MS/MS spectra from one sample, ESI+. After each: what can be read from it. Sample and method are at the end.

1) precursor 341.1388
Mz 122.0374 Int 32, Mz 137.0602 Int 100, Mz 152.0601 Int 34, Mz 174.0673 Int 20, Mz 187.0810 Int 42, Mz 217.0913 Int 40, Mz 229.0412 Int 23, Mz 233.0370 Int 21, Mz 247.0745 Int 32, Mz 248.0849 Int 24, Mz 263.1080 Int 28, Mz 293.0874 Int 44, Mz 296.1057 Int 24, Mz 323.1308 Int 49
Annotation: Ion C20H21O5+, likely [M+H]+ of C20H20O5; structure open. It comes off at 275 s.

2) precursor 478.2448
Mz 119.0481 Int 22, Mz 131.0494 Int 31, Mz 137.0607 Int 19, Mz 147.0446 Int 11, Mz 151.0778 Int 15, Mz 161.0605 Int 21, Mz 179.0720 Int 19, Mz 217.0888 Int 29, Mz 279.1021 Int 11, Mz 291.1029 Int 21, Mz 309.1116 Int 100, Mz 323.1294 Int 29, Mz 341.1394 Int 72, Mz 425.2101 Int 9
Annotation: Composition C25H36NO8+; not identified further. Some main peaks are unassigned, so the spectrum may be mixed. It comes off at 285 s.

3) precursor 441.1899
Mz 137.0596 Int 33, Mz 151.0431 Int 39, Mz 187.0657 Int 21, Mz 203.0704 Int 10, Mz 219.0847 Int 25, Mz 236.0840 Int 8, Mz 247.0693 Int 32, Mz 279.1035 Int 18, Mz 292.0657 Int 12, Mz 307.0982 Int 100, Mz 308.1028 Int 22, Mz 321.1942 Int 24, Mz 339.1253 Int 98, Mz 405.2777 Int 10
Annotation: [M+H]+ of C25H28O7, probably COc1cc(C2Oc3c(OC)cc(C=CC=O)cc3C2COC(=O)CC(C)C)ccc1O. It comes off at 292 s.
Assigned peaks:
- 137.0596: C8H9O2+
- 203.0704: C12H11O3+
- 219.0847: C9H15O6+
- 279.1035: C18H15O3+
- 307.0982: C19H15O4+
- 339.1253: C20H19O5+ (*CC1c2cc(C=CC=O)cc(OC)c2OC1c1ccc(O)c(OC)c1)
Structure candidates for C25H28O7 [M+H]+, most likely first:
- COc1cc(C2Oc3c(OC)cc(C=CC=O)cc3C2COC(=O)CC(C)C)ccc1O (71%)
- not listed (29%)

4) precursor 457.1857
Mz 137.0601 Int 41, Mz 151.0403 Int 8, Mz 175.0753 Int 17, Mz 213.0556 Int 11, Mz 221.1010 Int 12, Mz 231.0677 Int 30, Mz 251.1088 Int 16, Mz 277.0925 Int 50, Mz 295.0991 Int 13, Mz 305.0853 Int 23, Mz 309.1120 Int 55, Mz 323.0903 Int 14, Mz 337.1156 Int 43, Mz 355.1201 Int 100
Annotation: Ion formula probably C25H29O8+. A better scan would help confirm this. It comes off at 309 s.
Assigned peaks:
- 137.0601: C8H9O2+
- 151.0403: C8H7O3+
- 175.0753: C11H11O2+
- 213.0556: C13H9O3+
- 221.1010: C9H17O6+
- 251.1088: C17H15O2+
- 277.0925: C11H17O8+
- 295.0991: C18H15O4+
- 309.1120: C19H17O4+
- 323.0903: C19H15O5+
- 355.1201: C20H19O6+

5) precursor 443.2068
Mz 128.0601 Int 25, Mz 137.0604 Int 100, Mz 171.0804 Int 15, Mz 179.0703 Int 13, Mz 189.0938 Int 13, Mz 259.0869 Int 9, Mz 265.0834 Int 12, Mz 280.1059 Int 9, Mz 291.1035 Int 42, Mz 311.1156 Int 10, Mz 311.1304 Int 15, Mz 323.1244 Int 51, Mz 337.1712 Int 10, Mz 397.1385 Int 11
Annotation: Ion formula probably C25H31O7+. It comes off at 274 s.

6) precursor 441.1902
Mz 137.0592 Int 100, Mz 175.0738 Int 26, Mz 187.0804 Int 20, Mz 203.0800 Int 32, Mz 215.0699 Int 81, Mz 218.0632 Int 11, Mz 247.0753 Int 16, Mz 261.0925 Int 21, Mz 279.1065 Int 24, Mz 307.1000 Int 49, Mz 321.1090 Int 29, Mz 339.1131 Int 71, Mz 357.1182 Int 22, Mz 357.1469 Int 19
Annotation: Composition C25H29O7+; not identified further. A better scan would help confirm this. It comes off at 295 s.

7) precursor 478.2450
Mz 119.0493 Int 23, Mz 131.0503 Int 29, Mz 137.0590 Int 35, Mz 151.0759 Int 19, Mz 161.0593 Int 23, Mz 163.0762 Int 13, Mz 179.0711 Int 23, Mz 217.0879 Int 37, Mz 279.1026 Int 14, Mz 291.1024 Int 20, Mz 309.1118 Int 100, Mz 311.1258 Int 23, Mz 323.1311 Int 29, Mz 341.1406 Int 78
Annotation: Composition C25H36NO8+; not identified further. Some main peaks are unassigned, so the spectrum may be mixed. It comes off at 284 s.

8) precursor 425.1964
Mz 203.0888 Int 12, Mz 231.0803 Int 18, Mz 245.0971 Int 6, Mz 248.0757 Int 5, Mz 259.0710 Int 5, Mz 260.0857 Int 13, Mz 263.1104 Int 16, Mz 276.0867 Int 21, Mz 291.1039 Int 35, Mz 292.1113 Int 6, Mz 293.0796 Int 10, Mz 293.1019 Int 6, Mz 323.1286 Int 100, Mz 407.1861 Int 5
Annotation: Composition C25H29O6+; not identified further. A better scan would help confirm this. It comes off at 302 s.
Assigned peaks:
- 231.0803: C17H11O+
- 245.0971: C18H13O+
- 291.1039: C19H15O3+
- 293.0796: C18H13O4+
- 293.1019: C15H17O6+
- 323.1286: C20H19O4+
- 407.1861: C25H27O5+

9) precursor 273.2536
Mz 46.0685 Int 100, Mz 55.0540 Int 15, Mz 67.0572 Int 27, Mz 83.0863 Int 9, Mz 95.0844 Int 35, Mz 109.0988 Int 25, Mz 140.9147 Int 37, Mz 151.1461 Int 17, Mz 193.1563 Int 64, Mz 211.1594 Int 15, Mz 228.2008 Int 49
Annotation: By mass alone: 83.0863 C6H11+, 55.0540 C4H7+. No formula scored well. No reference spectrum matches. It comes off at 307 s.

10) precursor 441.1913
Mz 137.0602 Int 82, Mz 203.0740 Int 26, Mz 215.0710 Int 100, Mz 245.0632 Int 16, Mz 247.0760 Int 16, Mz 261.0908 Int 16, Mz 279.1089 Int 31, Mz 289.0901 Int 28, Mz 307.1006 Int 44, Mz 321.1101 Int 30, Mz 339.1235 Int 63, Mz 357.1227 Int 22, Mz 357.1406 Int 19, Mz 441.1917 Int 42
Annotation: Ion C25H29O7+, likely [M+H]+ of C25H28O7; structure open. It comes off at 297 s.
Assigned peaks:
- 137.0602: C8H9O2+
- 215.0710: C13H11O3+
- 247.0760: C17H11O2+
- 261.0908: C18H13O2+
- 321.1101: C20H17O4+
- 339.1235: C20H19O5+
- 441.1917: C25H29O7+ precursor
Structure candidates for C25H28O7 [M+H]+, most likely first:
- COc1cc(C2Oc3c(OC)cc(C=CC=O)cc3C2COC(=O)CC(C)C)ccc1O (38%)
- not listed (62%)

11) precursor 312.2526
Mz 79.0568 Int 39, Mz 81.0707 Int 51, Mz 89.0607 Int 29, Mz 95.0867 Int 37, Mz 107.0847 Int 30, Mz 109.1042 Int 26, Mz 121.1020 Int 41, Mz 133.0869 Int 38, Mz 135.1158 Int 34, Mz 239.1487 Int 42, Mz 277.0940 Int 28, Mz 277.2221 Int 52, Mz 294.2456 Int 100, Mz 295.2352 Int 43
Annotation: Composition C18H34NO3+; not identified further. It comes off at 295 s.
Assigned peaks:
- 81.0707: C6H9+
- 95.0867: C7H11+
- 107.0847: C8H11+
- 121.1020: C9H13+
- 135.1158: C10H15+

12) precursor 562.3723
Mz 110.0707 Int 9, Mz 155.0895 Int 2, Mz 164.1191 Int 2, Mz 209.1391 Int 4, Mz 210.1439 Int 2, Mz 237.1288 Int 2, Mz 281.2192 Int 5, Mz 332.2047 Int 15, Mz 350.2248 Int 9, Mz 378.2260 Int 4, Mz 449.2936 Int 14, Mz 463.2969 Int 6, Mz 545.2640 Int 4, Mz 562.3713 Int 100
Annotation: Ion C28H48N7O5+, likely [M+H]+ of C28H47N7O5; structure open. A better scan would help confirm this. It comes off at 290 s.
Assigned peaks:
- 110.0707: C5H8N3+
- 164.1191: C9H14N3+
- 281.2192: C11H29N4O4+
- 332.2047: C12H26N7O4+
- 449.2936: C27H37N4O2+
- 562.3713: C28H48N7O5+ precursor

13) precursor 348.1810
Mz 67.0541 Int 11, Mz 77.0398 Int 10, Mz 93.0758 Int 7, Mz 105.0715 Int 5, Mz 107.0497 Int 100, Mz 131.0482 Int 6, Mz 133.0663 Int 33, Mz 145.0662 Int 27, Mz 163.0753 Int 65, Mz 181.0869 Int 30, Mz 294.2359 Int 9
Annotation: Ion C19H26NO5+, likely [M+NH4]+ of C19H22O5; structure open. It comes off at 272 s.
Assigned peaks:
- 67.0541: C5H7+
- 77.0398: C6H5+
- 107.0497: C7H7O+
- 131.0482: C9H7O+
- 145.0662: C10H9O+
- 163.0753: C10H11O2+
- 181.0869: C10H13O3+
Structure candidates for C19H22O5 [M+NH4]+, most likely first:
- OCC(O)COc1ccc(Cc2ccc(OCC3CO3)cc2)cc1 (59%)
- not listed (41%)

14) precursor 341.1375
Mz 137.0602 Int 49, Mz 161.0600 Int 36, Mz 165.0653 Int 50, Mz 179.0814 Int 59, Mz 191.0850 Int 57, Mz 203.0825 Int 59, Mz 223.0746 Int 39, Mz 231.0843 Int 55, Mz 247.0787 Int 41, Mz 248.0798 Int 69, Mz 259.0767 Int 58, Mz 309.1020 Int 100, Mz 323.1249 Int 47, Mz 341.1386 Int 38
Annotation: Composition C20H21O5+; not identified further. This ion alone may not settle the call. Some main peaks are unassigned, so the spectrum may be mixed. It comes off at 313 s.

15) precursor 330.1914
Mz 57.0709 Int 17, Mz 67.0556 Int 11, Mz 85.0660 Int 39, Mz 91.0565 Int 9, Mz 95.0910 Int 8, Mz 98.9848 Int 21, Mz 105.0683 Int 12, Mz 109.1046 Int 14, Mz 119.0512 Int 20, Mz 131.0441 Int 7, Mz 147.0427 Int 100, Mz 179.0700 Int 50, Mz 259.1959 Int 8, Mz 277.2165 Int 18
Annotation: By mass alone: 85.0660 C5H9O+, 67.0556 C5H7+, 57.0709 C4H9+. No formula scored well. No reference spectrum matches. It comes off at 273 s.

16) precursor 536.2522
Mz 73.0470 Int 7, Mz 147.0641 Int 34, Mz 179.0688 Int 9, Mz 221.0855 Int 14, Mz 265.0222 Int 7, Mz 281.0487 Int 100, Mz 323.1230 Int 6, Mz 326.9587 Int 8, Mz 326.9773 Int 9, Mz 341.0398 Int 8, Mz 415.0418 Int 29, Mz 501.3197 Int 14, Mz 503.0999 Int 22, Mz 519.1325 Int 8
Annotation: Reads as siloxane background ion. A better scan would help confirm this. It comes off at 300 s.

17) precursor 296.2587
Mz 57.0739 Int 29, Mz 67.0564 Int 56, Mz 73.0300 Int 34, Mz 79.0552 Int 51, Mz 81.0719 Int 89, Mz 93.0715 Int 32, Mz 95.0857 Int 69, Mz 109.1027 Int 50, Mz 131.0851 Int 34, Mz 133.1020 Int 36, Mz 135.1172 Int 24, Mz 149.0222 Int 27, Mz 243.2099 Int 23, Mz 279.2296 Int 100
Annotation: Composition C18H34NO2+; not identified further. A better scan would help confirm this. Some main peaks are unassigned, so the spectrum may be mixed. It comes off at 301 s.

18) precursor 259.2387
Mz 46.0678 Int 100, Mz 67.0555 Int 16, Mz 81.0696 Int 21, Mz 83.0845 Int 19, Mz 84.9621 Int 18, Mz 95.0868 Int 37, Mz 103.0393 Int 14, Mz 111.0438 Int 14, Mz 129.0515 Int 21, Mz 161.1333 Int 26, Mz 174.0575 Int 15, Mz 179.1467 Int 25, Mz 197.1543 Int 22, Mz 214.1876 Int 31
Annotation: By mass alone: 95.0868 C7H11+, 83.0845 C6H11+, 67.0555 C5H7+. No formula scored well. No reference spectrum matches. It comes off at 279 s.

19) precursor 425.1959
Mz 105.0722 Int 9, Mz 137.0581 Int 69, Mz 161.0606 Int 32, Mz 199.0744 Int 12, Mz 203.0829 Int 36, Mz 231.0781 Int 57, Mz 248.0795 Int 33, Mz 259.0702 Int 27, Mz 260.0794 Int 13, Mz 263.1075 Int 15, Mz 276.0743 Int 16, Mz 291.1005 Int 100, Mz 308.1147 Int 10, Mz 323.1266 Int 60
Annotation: Composition C25H29O6+; not identified further. A better scan would help confirm this. Some main peaks are unassigned, so the spectrum may be mixed. It comes off at 312 s.

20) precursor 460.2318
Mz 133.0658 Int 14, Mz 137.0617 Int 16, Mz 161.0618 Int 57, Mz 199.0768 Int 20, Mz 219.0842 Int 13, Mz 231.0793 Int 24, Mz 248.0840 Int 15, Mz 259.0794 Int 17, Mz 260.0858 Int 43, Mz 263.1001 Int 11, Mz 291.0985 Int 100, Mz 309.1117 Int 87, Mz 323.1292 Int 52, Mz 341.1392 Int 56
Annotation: Composition C25H34NO7+; not identified further. A better scan would help confirm this. Some main peaks are unassigned, so the spectrum may be mixed. It comes off at 312 s.

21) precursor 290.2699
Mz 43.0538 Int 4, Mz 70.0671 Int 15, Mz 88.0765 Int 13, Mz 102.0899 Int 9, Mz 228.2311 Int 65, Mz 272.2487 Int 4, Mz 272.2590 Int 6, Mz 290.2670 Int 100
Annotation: Ion C16H36NO3+, likely [M+H]+ of C16H35NO3; structure open. It comes off at 291 s.
Assigned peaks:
- 43.0538: C3H7+
- 88.0765: C4H10NO+
- 102.0899: C5H12NO+
- 228.2311: C14H30NO+
- 272.2590: C16H34NO2+
- 290.2670: C16H36NO3+ precursor
Structure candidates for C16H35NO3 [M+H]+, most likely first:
- N,N-bis(2-hydroxyethyl)dodecan-1-amine oxide, CCCCCCCCCCCC[N+]([O-])(CCO)CCO (23%)
- 2-[decyl-[2-(2-hydroxyethoxy)ethyl]amino]ethanol, CCCCCCCCCCN(CCO)CCOCCO (21%)
- 1-[bis(2-hydroxyethyl)amino]dodecan-2-ol, CCCCCCCCCCC(O)CN(CCO)CCO (5%)
- not listed (51%)

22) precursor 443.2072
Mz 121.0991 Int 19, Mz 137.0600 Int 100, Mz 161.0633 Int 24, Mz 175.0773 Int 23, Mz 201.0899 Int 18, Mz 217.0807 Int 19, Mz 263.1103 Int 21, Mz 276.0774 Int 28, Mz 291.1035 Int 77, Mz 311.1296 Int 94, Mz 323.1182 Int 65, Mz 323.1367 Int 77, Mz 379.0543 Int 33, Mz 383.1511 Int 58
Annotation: Ion formula probably C25H31O7+. A better scan would help confirm this. It comes off at 268 s.

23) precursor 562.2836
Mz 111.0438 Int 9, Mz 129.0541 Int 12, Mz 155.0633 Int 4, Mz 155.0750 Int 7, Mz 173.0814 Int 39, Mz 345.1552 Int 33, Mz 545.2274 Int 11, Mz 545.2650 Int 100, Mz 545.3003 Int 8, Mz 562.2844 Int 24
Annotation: Ion formula probably C26H44NO12+. It comes off at 312 s.

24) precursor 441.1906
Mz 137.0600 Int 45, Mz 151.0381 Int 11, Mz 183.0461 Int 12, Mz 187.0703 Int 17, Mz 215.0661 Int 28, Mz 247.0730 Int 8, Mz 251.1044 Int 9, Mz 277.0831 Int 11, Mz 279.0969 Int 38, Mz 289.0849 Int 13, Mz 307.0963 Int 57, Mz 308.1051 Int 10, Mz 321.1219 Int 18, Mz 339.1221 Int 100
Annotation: Ion C25H29O7+, likely [M+H]+ of C25H28O7; structure open. It comes off at 294 s.
Assigned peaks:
- 137.0600: C8H9O2+
- 151.0381: C8H7O3+
- 251.1044: C17H15O2+
- 307.0963: C19H15O4+
- 339.1221: C20H19O5+
Structure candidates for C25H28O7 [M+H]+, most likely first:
- COc1cc(C2Oc3c(OC)cc(C=CC=O)cc3C2COC(=O)CC(C)C)ccc1O (50%)
- not listed (50%)

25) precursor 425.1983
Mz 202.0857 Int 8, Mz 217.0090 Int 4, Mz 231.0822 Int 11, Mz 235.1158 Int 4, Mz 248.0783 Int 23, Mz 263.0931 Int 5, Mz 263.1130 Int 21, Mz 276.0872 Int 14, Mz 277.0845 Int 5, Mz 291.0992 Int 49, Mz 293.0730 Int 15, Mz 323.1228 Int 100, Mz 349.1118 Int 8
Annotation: Ion formula probably C25H29O6+. This ion alone may not settle the call. Some main peaks are unassigned, so the spectrum may be mixed. It comes off at 270 s.

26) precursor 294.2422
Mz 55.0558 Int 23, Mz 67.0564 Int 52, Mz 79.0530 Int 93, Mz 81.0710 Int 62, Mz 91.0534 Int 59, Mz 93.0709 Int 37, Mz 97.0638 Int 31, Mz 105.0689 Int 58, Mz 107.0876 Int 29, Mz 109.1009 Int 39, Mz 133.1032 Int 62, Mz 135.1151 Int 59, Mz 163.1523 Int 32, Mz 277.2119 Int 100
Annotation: Composition C18H32NO2+; not identified further. It comes off at 318 s.
Assigned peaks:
- 79.0530: C6H7+
- 81.0710: C6H9+
- 91.0534: C7H7+
- 93.0709: C7H9+
- 97.0638: C6H9O+
- 105.0689: C8H9+
- 109.1009: C8H13+
Structure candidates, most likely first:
- CC12CCC(O)CC1CCC1C3CCC(=O)C3CCC12 as [M+NH4]+ (4%)
- 19 norandrosterone, CC12CCC3C4CCC(O)CC4CCC3C1CCC2=O as [M+NH4]+ (4%)
- Epohelmin B, CCCCCC=CC(=O)CCCC1CC2OC2CCCN1 as [M+H]+ (3%)
- not listed (89%)

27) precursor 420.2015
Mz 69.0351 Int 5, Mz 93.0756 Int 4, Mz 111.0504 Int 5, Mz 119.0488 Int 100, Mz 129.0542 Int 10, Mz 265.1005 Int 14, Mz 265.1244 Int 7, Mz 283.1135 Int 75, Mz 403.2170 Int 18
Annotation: Ion formula probably C22H30NO7+. This ion alone may not settle the call. Some main peaks are unassigned, so the spectrum may be mixed. It comes off at 317 s.

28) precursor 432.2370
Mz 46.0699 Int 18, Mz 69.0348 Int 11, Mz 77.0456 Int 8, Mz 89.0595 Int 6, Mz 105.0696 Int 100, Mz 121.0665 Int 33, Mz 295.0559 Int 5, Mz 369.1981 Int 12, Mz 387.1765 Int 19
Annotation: Ion formula probably C24H34NO6+. It comes off at 311 s.
Assigned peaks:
- 69.0348: C4H5O+
- 105.0696: C8H9+
- 387.1765: C22H27O6+

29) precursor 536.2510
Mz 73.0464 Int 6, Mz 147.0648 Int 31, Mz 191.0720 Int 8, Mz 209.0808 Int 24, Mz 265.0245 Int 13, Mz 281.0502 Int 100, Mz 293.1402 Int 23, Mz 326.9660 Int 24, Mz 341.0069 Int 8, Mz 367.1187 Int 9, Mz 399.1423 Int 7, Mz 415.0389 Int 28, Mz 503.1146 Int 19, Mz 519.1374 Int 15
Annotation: Reads as siloxane background ion. It comes off at 293 s.

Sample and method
Source given for the study: unidentified soil organisms
MS platform: TripleTOF 5600
Study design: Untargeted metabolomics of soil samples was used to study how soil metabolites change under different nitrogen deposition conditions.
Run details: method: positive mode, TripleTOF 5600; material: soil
Data set: Nitrogen deposition soil samples
Repository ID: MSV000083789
